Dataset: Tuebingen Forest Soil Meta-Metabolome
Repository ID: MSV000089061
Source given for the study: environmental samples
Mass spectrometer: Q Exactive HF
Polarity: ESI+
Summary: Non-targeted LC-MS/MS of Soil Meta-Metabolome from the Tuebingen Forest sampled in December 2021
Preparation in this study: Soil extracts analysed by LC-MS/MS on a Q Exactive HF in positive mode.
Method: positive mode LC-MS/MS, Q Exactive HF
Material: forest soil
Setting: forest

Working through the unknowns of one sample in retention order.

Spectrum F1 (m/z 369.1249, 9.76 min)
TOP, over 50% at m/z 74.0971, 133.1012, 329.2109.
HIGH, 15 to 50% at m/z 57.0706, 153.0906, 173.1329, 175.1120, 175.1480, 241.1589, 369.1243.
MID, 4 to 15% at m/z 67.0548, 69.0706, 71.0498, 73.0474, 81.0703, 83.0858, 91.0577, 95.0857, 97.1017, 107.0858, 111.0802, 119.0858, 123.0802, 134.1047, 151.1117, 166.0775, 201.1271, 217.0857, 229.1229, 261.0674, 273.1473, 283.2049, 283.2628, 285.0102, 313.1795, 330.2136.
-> The ion is C21H22O4P+. A better scan would help confirm this.

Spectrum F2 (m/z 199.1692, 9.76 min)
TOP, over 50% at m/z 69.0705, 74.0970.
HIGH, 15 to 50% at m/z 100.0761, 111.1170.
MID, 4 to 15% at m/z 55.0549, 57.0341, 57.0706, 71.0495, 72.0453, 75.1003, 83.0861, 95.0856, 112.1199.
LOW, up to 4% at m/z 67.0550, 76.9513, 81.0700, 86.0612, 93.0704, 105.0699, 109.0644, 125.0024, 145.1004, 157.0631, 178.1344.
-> Ion C12H23O2+, likely [M+H]+ of C12H22O2; structure open.
Fragment ions: m/z 111.1170 C8H15+ (C4H8O2 lost); m/z 95.0856 C7H11+; m/z 83.0861 C6H11+; m/z 71.0495 C4H7O+; m/z 69.0705 C5H9+; m/z 57.0706 C4H9+; m/z 57.0341 C3H5O+; m/z 55.0549 C4H7+

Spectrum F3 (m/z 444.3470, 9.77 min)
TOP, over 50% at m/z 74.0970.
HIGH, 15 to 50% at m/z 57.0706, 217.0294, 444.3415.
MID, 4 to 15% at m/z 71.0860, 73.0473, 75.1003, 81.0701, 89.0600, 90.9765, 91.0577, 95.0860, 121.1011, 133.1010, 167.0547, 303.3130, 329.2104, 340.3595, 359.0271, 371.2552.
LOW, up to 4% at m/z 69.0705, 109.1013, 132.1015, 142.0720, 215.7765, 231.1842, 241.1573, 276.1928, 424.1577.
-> Ion formula probably C28H46NO3+.
Fragment ions: m/z 133.1010 C10H13+; m/z 121.1011 C9H13+; m/z 95.0860 C7H11+; m/z 81.0701 C6H9+; m/z 74.0970 C4H12N+; m/z 71.0860 C5H11+; m/z 57.0706 C4H9+

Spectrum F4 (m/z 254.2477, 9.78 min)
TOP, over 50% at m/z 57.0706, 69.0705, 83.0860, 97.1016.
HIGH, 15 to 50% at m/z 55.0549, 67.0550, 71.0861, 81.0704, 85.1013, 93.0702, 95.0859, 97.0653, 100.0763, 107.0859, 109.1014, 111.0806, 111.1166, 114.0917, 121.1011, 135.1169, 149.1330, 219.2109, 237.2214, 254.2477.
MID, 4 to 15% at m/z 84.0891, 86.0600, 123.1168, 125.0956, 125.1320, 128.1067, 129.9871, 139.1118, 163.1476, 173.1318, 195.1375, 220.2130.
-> Ion C16H32NO+, likely [M+H]+ of C16H31NO; structure open. Likely class: Fatty Acyls.
Fragment ions: m/z 254.2477 C16H32NO+ precursor; m/z 237.2214 C16H29O+ (NH3 lost); m/z 219.2109 C16H27+ (H2O + NH3 lost); m/z 139.1118 C9H15O+; m/z 135.1169 C10H15+; m/z 128.1067 C7H14NO+; m/z 125.1320 C9H17+; m/z 125.0956 C8H13O+; m/z 123.1168 C9H15+; m/z 121.1011 C9H13+; m/z 114.0917 C6H12NO+; m/z 111.1166 C8H15+; m/z 111.0806 C7H11O+; m/z 109.1014 C8H13+; m/z 107.0859 C8H11+; m/z 100.0763 C5H10NO+; m/z 97.1016 C7H13+; m/z 97.0653 C6H9O+; m/z 95.0859 C7H11+; m/z 93.0702 C7H9+; m/z 86.0600 C4H8NO+; m/z 85.1013 C6H13+; m/z 83.0860 C6H11+; m/z 81.0704 C6H9+; m/z 71.0861 C5H11+; m/z 69.0705 C5H9+; m/z 67.0550 C5H7+; m/z 57.0706 C4H9+; m/z 55.0549 C4H7+

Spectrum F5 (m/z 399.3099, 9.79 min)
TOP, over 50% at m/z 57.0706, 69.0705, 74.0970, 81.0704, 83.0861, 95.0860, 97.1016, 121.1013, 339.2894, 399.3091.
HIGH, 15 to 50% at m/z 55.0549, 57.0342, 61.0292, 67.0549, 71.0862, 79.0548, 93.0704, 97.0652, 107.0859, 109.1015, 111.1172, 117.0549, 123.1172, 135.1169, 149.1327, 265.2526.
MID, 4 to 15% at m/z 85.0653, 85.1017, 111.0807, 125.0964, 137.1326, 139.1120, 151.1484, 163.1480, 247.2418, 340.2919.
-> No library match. Formula: undetermined. Neutral losses: C2H4O2 to 339.2894. Low-mass fragments fit 151.1484 C11H19+, 149.1327 C11H17+, 139.1120 C9H15O+, 137.1326 C10H17+, 135.1169 C10H15+, 125.0964 C8H13O+, 123.1172 C9H15+, 121.1013 C9H13+, 117.0549 C5H9O3+, 111.1172 C8H15+, 111.0807 C7H11O+, 109.1015 C8H13+, 107.0859 C8H11+, 97.1016 C7H13+, 97.0652 C6H9O+, 95.0860 C7H11+, 93.0704 C7H9+, 85.1017 C6H13+, 85.0653 C5H9O+, 83.0861 C6H11+, 81.0704 C6H9+, 79.0548 C6H7+, 74.0970 C4H12N+, 71.0862 C5H11+, 69.0705 C5H9+, 67.0549 C5H7+.

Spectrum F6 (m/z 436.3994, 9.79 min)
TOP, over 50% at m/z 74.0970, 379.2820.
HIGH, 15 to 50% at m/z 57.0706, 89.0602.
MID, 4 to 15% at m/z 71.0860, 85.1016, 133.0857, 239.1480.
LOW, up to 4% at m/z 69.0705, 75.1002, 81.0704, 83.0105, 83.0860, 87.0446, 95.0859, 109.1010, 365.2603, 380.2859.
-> Ion formula probably C24H54NO5+.
Fragment ions: m/z 85.1016 C6H13+; m/z 71.0860 C5H11+; m/z 57.0706 C4H9+

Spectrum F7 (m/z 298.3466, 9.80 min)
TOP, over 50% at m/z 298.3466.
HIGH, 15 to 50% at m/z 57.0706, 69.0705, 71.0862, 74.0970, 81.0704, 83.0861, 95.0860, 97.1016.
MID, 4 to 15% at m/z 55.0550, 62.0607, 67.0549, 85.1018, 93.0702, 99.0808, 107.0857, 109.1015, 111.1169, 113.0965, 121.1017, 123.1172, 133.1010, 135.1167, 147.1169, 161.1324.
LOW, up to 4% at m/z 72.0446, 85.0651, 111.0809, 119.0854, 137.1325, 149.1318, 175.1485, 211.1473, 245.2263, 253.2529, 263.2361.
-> The ion is C20H44N+. A better scan would help confirm this.

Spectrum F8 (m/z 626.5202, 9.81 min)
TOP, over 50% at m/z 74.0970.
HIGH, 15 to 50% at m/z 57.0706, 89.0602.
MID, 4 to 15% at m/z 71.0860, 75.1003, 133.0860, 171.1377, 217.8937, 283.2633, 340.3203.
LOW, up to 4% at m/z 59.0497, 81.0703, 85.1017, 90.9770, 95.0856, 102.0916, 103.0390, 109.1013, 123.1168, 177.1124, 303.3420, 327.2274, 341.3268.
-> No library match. Formula: undetermined. Low-mass fragments fit 133.0860 C6H13O3+, 89.0602 C4H9O2+, 74.0970 C4H12N+.

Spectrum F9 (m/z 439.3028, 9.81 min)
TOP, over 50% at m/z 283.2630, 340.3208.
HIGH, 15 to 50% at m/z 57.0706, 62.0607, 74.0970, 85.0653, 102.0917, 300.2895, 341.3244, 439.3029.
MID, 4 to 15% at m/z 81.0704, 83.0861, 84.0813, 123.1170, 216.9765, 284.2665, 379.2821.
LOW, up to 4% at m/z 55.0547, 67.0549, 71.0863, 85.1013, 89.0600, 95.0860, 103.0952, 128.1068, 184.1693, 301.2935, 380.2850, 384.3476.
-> Ion formula probably C23H44NaO6+. A better scan would help confirm this.

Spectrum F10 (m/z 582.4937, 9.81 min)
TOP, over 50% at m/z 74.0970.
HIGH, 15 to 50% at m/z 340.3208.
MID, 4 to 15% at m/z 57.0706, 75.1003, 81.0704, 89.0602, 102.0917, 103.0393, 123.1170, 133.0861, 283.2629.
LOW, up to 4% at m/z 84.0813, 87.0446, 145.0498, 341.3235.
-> Ion formula probably C31H68NO8+.
Fragment ions: m/z 123.1170 C9H15+; m/z 103.0393 C4H7O3+; m/z 81.0704 C6H9+; m/z 57.0706 C4H9+

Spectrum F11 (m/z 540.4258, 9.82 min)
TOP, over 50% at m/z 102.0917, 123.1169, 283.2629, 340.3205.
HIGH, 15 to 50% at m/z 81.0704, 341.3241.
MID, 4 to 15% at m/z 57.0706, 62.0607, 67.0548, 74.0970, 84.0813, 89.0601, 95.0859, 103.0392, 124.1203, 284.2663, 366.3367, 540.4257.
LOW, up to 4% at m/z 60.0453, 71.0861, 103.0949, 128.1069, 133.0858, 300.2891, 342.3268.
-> Ion C31H58NO6+, likely [M+H]+ of C31H57NO6; structure open.

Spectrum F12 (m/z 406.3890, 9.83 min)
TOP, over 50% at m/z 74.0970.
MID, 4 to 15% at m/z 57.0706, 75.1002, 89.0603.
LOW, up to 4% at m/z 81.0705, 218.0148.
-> Ion formula probably C23H52NO4+.
Fragment ions: m/z 57.0706 C4H9+

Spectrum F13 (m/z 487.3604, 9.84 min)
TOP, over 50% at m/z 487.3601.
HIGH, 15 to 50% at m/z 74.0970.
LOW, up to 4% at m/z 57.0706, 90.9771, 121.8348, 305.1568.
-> The ion is C25H52NaO7+. Another ion of the same compound would help confirm this.

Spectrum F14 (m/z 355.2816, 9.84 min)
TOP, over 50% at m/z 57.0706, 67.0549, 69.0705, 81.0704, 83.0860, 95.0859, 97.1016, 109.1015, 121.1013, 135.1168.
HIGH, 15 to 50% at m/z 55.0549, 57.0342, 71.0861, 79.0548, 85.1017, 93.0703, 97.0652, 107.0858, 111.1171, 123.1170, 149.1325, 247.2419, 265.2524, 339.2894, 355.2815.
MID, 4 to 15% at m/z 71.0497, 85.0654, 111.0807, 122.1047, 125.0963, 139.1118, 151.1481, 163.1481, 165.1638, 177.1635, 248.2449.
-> Ion C19H40NaO4+, likely [M+Na]+ of C19H40O4; structure open. Another ion of the same compound would help confirm this.
Fragment ions: m/z 355.2815 C19H40NaO4+ precursor; m/z 247.2419 C18H31+; m/z 177.1635 C13H21+; m/z 165.1638 C12H21+; m/z 163.1481 C12H19+; m/z 151.1481 C11H19+; m/z 149.1325 C11H17+; m/z 139.1118 C9H15O+; m/z 135.1168 C10H15+; m/z 125.0963 C8H13O+; m/z 123.1170 C9H15+; m/z 121.1013 C9H13+; m/z 111.1171 C8H15+; m/z 111.0807 C7H11O+; m/z 109.1015 C8H13+; m/z 107.0858 C8H11+; m/z 97.1016 C7H13+; m/z 97.0652 C6H9O+; m/z 95.0859 C7H11+; m/z 93.0703 C7H9+; m/z 85.1017 C6H13+; m/z 85.0654 C5H9O+; m/z 83.0860 C6H11+; m/z 81.0704 C6H9+; m/z 79.0548 C6H7+; m/z 71.0861 C5H11+; m/z 71.0497 C4H7O+; m/z 69.0705 C5H9+; m/z 67.0549 C5H7+; m/z 57.0706 C4H9+; m/z 57.0342 C3H5O+; m/z 55.0549 C4H7+

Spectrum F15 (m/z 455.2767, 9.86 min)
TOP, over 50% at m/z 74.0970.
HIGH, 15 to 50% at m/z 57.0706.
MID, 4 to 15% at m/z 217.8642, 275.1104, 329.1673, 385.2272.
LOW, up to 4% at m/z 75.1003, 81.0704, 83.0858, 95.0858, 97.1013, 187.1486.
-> Ion formula probably C26H40NaO5+. Another ion of the same compound would help confirm this. Some main peaks are unassigned, so the spectrum may be mixed.

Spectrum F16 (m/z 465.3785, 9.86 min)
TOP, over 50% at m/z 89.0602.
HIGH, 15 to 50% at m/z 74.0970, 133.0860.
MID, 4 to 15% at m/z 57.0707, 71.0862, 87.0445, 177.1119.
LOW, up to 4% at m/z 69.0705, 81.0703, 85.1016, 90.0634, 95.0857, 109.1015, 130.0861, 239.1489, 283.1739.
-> Ion C25H53O7+, likely [M+H]+ of C25H52O7; structure open.
Fragment ions: m/z 87.0445 C4H7O2+; m/z 71.0862 C5H11+; m/z 57.0707 C4H9+
Ranked candidates for C25H52O7 [M+H]+: CCCCCCCCCCCCCOCCOCCOCCOCCOCCOCCO (0.28); not listed (0.72)
